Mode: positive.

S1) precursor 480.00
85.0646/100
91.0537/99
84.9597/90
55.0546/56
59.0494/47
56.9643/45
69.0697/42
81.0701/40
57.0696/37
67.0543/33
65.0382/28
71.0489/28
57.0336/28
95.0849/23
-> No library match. Formula: undetermined. Fragments with one fitting formula: 85.0646 C5H9O+, 81.0701 C6H9+, 71.0489 C4H7O+, 69.0697 C5H9+, 67.0543 C5H7+, 65.0382 C5H5+, 59.0494 C3H7O+, 57.0696 C4H9+, 57.0336 C3H5O+, 55.0546 C4H7+. RT = 9.9 min

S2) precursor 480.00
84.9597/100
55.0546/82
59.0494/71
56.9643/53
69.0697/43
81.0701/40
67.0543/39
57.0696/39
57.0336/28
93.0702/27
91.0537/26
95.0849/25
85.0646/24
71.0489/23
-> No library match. Formula: undetermined. Fragments with one fitting formula: 93.0702 C7H9+, 85.0646 C5H9O+, 81.0701 C6H9+, 71.0489 C4H7O+, 69.0697 C5H9+, 67.0543 C5H7+, 59.0494 C3H7O+, 57.0696 C4H9+, 57.0336 C3H5O+, 55.0546 C4H7+. RT = 10.8 min

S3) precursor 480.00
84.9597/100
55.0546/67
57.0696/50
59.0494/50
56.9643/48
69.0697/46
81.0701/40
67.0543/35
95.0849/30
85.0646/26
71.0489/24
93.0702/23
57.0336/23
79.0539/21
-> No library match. Formula: undetermined. Fragments with one fitting formula: 93.0702 C7H9+, 85.0646 C5H9O+, 81.0701 C6H9+, 79.0539 C6H7+, 71.0489 C4H7O+, 69.0697 C5H9+, 67.0543 C5H7+, 59.0494 C3H7O+, 57.0696 C4H9+, 57.0336 C3H5O+, 55.0546 C4H7+. RT = 11.2 min

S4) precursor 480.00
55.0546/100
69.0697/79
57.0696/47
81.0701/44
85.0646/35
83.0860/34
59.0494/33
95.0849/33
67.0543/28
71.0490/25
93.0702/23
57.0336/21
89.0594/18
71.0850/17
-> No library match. Formula: undetermined. Fragments with one fitting formula: 93.0702 C7H9+, 89.0594 C4H9O2+, 85.0646 C5H9O+, 83.0860 C6H11+, 81.0701 C6H9+, 71.0490 C4H7O+, 69.0697 C5H9+, 67.0543 C5H7+, 59.0494 C3H7O+, 57.0696 C4H9+, 57.0336 C3H5O+, 55.0546 C4H7+. RT = 11.8 min

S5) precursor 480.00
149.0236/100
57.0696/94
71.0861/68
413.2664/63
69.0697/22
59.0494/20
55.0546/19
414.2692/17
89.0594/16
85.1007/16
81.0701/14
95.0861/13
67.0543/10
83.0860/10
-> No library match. Formula: undetermined. Fragments with one fitting formula: 89.0594 C4H9O2+, 83.0860 C6H11+, 81.0701 C6H9+, 69.0697 C5H9+, 67.0543 C5H7+, 59.0494 C3H7O+, 57.0696 C4H9+, 55.0546 C4H7+. RT = 12.7 min

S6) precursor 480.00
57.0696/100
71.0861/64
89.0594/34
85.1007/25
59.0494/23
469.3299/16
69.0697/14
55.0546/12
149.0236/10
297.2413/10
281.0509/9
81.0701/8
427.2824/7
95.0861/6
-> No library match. Formula: undetermined. Fragments with one fitting formula: 89.0594 C4H9O2+, 81.0701 C6H9+, 69.0697 C5H9+, 59.0494 C3H7O+, 57.0696 C4H9+, 55.0546 C4H7+. RT = 13.1 min

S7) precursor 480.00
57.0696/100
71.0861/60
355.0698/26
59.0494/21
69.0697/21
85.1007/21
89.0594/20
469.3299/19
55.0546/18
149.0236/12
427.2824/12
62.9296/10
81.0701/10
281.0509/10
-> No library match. Formula: undetermined. Fragments with one fitting formula: 89.0594 C4H9O2+, 81.0701 C6H9+, 69.0697 C5H9+, 59.0494 C3H7O+, 57.0696 C4H9+, 55.0546 C4H7+. RT = 13.6 min

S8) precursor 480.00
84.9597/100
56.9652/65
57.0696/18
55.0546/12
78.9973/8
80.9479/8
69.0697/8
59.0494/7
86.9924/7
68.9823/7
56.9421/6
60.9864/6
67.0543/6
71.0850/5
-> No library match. Formula: undetermined. Fragments with one fitting formula: 69.0697 C5H9+, 67.0543 C5H7+, 59.0494 C3H7O+, 57.0696 C4H9+, 55.0546 C4H7+. RT = 14.6 min

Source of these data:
Source given for the study: Water
Sample metadata: material: river water passive sampler extract; method: pre-defined method, reversed-phase LC-HRMS
Accession: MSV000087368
